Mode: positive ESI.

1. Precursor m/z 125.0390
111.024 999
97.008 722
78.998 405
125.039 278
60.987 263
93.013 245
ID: Probably not a sample metabolite as such: aluminium adduct ion, AlC2H10O4+. Confidence 0.86. Eluted at 837 s. Energy setting: 35.

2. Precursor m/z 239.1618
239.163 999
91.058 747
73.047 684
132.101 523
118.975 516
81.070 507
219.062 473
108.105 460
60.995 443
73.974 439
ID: Likely siloxane background ion. A better scan would help confirm this. Confidence 0.93. The spectrum may be mixed. Eluted at 838 s. Energy setting: 35.

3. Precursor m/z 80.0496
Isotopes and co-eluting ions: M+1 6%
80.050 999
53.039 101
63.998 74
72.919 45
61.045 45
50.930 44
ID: Composition C5H6N+; not identified further. Eluted at 838 s. Energy setting: 35.

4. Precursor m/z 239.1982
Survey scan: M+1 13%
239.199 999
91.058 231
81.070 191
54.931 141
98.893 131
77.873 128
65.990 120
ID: Likely siloxane background ion. A better scan would help confirm this. Confidence 0.93. Eluted at 838 s. Energy setting: 35.

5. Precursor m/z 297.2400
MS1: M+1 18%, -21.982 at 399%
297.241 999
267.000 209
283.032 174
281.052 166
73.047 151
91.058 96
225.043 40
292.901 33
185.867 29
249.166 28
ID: Composition C16H34NaO3+; not identified further. This ion alone may not settle the call. Eluted at 839 s. Energy setting: 35.

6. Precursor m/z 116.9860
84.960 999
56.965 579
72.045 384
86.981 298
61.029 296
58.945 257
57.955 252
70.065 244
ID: Likely inorganic or metal-containing ion. A better scan would help confirm this. Confidence 0.78. Eluted at 839 s. Energy setting: 35.

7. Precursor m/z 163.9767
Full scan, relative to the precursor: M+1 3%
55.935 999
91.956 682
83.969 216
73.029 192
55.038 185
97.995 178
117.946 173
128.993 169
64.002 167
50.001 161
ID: Likely inorganic or metal-containing ion. A better scan would help confirm this. Confidence 0.78. Eluted at 839 s. Energy setting: 35.

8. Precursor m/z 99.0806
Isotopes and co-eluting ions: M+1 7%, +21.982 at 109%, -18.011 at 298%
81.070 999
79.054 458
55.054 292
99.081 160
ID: C6H11O+; most likely C6H10O as [M+H]+. No structure assigned. Confidence 0.78. Eluted at 839 s. Energy setting: 35.
Ranked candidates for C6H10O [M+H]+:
  Cyclohexanone, O=C1CCCCC1 (13%)
  3-methylcyclopentanone, CC1CCC(=O)C1 (8%)
  4-hexen-3-one, CC=CC(=O)CC (7%)
  other (72%)
Fragment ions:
  55.054 C4H7+ loss of C2H4O
  81.070 C6H9+ loss of H2O
  99.081 C6H11O+ precursor

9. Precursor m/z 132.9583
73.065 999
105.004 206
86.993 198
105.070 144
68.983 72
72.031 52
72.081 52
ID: Unknown. The spectrum may be mixed. Eluted at 839 s. Energy setting: 35.

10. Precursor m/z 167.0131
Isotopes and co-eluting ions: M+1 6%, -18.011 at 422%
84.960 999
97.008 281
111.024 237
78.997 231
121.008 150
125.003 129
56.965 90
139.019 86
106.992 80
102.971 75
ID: Probably not a sample metabolite as such: calcium adduct ion, CaC5H7N2O2+. Confidence 0.70. Eluted at 839 s. Energy setting: 35.

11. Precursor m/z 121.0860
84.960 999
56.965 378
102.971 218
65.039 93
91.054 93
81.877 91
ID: Tentative composition C5H13O3+. A better scan would help confirm this. Some main peaks are unassigned, so the spectrum may be mixed. The spectrum may be mixed. Eluted at 839 s. Energy setting: 35.

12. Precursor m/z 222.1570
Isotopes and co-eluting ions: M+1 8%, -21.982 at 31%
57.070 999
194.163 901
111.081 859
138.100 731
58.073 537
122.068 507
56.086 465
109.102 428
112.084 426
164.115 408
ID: Composition C14H21O2+; not identified further. The selected precursor is its M+1 isotope peak. Eluted at 839 s. Energy setting: 35.

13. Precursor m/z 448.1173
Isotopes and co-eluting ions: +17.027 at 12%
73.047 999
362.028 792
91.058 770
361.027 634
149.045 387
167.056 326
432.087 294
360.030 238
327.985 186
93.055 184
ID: Likely metal adduct ion. Confidence 0.89. Eluted at 840 s. Energy setting: 35.

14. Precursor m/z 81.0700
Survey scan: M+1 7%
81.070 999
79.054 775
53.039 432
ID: Composition C6H9+; not identified further. Eluted at 840 s. Energy setting: 35.

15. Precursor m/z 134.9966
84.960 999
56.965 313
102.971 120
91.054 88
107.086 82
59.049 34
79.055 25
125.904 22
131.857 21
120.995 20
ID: Probably not a sample metabolite as such: calcium adduct ion, CaC2H7O4+. Confidence 0.78. The spectrum may be mixed. Eluted at 841 s. Energy setting: 35.

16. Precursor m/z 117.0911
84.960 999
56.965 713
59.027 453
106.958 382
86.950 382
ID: C6H13O2+; most likely C6H12O2 as [M+H]+. No structure assigned. Some main peaks are unassigned, so the spectrum may be mixed. The spectrum may be mixed. Eluted at 841 s. Energy setting: 35.

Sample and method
Sample origin: Vibrio cholerae
Mass spectrometer: Thermo Fusion Orbitrap
Sample: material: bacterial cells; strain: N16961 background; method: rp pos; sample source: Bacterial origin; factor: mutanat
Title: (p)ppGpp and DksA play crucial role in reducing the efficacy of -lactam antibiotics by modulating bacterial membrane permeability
